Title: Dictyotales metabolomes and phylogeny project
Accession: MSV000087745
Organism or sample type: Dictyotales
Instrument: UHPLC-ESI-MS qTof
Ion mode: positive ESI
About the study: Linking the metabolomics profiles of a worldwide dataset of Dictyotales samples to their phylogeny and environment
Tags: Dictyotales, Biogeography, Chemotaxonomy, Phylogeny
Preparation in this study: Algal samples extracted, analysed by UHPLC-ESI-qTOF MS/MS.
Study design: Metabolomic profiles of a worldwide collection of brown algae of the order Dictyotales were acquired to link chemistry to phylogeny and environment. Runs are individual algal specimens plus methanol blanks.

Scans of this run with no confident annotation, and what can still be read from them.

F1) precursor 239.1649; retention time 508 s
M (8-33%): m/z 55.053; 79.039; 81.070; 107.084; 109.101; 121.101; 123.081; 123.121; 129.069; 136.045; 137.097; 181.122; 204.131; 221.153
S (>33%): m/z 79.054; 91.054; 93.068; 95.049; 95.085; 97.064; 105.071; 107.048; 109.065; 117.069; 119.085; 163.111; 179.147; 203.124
Tentative composition C14H23O3+. Confidence 0.80.
Annotated peaks: 181.122: C11H17O2+ | 163.111: C11H15O+ | 137.097: C9H13O+ | 123.081: C8H11O+ | 121.101: C9H13+ | 119.085: C9H11+ | 109.101: C8H13+ | 109.065: C7H9O+ | 97.064: C6H9O+ | 95.085: C7H11+ | 95.049: C6H7O+ | 91.054: C7H7+ | 81.070: C6H9+ | 79.054: C6H7+ | 79.039: C2H7O3+ | 55.053: C4H7+

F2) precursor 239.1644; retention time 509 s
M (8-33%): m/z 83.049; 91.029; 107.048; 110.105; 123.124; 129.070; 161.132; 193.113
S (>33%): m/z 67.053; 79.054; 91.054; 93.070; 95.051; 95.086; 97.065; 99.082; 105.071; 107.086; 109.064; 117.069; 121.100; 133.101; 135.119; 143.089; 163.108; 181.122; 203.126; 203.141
The ion is C14H23O3+.

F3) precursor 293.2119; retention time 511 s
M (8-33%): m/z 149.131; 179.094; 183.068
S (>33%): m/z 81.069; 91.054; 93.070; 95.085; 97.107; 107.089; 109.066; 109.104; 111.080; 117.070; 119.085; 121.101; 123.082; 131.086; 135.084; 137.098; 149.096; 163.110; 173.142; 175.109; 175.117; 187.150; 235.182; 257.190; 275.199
The ion is C18H29O3+.

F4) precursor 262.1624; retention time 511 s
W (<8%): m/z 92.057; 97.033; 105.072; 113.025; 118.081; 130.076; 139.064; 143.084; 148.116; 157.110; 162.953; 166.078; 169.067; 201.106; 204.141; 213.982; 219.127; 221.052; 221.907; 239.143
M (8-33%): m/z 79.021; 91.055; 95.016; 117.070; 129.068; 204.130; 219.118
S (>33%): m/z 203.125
Fragments with one fitting formula: 117.070 C9H9+, 91.055 C7H7+. Formula: undetermined. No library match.

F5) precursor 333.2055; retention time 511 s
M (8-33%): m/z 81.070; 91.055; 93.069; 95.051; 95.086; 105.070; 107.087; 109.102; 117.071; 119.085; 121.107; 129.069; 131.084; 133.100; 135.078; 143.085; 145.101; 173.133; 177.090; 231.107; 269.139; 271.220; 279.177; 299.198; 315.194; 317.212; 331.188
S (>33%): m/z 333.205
The ion is C20H29O4+.

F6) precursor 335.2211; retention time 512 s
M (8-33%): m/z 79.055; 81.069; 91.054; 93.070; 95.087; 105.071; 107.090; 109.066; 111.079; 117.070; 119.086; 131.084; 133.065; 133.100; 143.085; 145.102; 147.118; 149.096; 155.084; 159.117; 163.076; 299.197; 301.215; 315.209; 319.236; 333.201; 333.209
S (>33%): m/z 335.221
The ion is C20H31O4+.

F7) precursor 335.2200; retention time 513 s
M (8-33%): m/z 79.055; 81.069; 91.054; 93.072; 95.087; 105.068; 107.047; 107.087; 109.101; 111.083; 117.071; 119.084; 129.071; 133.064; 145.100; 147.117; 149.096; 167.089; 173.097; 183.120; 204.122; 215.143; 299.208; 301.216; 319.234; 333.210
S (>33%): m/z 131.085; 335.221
The ion is C20H31O4+. A better scan would help confirm this.

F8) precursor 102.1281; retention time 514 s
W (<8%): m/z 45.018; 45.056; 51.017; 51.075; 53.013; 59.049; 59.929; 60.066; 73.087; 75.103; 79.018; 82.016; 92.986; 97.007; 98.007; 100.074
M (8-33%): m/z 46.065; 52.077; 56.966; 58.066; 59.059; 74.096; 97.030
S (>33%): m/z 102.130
Precursor loses C2H4 to 74.096, C4H8 to 46.065. Fragments with one fitting formula: 74.096 C4H12N+, 58.066 C3H8N+, 46.065 C2H8N+. Formula: undetermined. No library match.

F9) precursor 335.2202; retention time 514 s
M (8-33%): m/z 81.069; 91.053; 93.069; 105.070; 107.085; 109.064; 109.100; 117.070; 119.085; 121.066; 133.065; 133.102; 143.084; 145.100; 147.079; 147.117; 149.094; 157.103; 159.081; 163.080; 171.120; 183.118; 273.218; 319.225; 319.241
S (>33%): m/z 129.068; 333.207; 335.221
The ion is C20H31O4+. A better scan would help confirm this.

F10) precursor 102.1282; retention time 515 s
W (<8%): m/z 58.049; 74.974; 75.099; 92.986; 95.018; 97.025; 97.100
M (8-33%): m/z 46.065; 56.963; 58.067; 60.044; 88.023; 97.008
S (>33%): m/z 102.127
The ion is C6H16N+. A better scan would help confirm this.

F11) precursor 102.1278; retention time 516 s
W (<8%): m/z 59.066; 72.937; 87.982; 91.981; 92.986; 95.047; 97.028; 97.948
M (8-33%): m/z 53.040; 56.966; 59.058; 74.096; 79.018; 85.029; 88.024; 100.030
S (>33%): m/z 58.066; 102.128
Ion C6H16N+, likely [M+H]+ of C6H15N; structure open.

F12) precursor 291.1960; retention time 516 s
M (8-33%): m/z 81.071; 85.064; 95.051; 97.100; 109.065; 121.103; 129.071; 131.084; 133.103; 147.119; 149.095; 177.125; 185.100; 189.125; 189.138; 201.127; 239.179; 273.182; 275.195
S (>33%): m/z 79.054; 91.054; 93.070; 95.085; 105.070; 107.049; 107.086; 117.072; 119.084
The ion is C18H27O3+.

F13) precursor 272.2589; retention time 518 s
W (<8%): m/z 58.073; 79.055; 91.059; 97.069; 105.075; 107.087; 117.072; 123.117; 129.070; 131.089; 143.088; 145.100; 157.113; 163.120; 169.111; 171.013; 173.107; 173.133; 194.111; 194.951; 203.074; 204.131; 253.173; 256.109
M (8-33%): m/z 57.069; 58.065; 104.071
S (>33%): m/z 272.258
The ion is C16H34NO2+.

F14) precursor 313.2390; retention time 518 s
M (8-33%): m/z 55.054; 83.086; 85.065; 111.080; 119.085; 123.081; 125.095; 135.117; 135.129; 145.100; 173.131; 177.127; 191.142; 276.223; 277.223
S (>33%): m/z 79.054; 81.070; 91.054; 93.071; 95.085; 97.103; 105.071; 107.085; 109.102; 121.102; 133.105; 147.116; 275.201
The ion is C18H33O4+. A better scan would help confirm this. Confidence 0.96.
Annotated peaks: 147.116: C11H15+ | 135.117: C10H15+ | 125.095: C8H13O+ | 123.081: C8H11O+ | 121.102: C9H13+ | 119.085: C9H11+ | 111.080: C7H11O+ | 109.102: C8H13+ | 107.085: C8H11+ | 105.071: C8H9+ | 95.085: C7H11+ | 93.071: C7H9+ | 91.054: C7H7+ | 85.065: C5H9O+ | 83.086: C6H11+ | 81.070: C6H9+ | 79.054: C6H7+ | 55.054: C4H7+

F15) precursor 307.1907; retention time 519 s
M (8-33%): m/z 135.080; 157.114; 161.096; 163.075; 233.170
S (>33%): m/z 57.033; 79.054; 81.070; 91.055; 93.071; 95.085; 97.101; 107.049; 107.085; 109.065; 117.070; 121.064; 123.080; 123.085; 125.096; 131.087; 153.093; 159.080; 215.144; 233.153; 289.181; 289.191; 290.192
A weak lead: FA 18:5;O2, C18H26O4, [M+H]+. Confidence 0.52.
Annotated peaks: 289.181: C18H25O3+ | 233.153: C15H21O2+ | 215.144: C15H19O+ | 163.075: C10H11O2+ | 161.096: C11H13O+ | 159.080: C11H11O+ | 135.080: C9H11O+ | 131.087: C10H11+ | 125.096: C8H13O+ | 123.080: C8H11O+ | 121.064: C8H9O+ | 117.070: C9H9+ | 109.065: C7H9O+ | 107.085: C8H11+ | 107.049: C7H7O+ | 97.101: C7H13+ | 95.085: C7H11+ | 91.055: C7H7+ | 81.070: C6H9+ | 79.054: C6H7+ | 57.033: C3H5O+

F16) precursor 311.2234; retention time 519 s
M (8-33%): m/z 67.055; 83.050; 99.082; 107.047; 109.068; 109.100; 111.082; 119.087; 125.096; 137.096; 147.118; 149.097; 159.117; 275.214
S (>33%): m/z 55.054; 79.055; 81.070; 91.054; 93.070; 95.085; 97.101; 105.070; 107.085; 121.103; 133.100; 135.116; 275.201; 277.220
Tentative composition C18H31O4+. Confidence 0.72.
Annotated peaks: 275.201: C18H27O2+ | 159.117: C12H15+ | 149.097: C10H13O+ | 147.118: C11H15+ | 137.096: C9H13O+ | 133.100: C10H13+ | 125.096: C8H13O+ | 109.100: C8H13+ | 107.085: C8H11+ | 105.070: C8H9+ | 97.101: C7H13+ | 95.085: C7H11+ | 93.070: C7H9+ | 91.054: C7H7+ | 83.050: C5H7O+ | 81.070: C6H9+ | 79.055: C6H7+ | 67.055: C5H7+ | 55.054: C4H7+

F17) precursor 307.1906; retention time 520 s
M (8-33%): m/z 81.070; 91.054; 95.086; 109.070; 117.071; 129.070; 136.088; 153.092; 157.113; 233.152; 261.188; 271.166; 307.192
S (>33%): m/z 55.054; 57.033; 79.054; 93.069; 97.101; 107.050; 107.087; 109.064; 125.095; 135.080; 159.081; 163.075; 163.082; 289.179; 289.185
The ion is C18H27O4+.

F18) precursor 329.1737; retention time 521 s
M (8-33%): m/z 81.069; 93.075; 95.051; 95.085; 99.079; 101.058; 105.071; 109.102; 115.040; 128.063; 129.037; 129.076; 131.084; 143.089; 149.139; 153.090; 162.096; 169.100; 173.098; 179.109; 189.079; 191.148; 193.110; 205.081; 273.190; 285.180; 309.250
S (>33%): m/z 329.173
The ion is C18H26NaO4+. This ion alone may not settle the call.

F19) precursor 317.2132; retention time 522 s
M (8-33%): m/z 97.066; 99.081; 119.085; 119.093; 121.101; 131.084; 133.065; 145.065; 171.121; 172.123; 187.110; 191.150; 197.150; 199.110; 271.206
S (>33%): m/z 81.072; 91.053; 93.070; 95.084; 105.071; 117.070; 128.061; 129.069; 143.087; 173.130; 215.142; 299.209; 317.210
Fragments with one fitting formula: 121.101 C9H13+, 117.070 C9H9+, 99.081 C6H11O+, 93.070 C7H9+. Formula: undetermined. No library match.
